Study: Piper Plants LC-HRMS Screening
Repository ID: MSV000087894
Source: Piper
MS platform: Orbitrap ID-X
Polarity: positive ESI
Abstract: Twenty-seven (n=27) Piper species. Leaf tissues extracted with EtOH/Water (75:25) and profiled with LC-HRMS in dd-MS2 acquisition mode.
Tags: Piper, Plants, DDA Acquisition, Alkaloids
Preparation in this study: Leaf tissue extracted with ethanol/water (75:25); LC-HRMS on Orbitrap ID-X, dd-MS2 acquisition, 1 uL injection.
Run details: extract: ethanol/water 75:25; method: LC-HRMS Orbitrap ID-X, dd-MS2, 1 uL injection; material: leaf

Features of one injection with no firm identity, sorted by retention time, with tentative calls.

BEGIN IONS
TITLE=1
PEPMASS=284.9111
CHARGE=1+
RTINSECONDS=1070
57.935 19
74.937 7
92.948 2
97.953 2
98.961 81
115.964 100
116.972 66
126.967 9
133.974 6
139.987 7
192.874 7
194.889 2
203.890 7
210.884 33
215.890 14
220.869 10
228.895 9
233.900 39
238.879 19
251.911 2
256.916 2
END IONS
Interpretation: Reads as inorganic or metal-containing ion.

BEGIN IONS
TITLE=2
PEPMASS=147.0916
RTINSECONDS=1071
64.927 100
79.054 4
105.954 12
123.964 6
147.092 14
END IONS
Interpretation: Best ion formula, uncertain: C9H11N2+. This spectrum alone may not be enough to confirm it. Some main peaks are unassigned, so the spectrum may be mixed.

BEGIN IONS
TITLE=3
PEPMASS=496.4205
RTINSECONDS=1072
70.065 4
72.081 17
72.085 2
81.070 2
87.044 6 C4H7O2+
89.060 100
95.085 4
98.060 42
103.039 4 C4H7O3+
105.070 3
109.101 3
126.092 31
133.087 49
177.114 7
195.124 3
197.191 3
239.149 3
283.177 4
360.328 46
360.375 2
362.344 2
397.386 4
END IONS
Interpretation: The ion is C26H58NO7+. This scan alone may not settle the call.
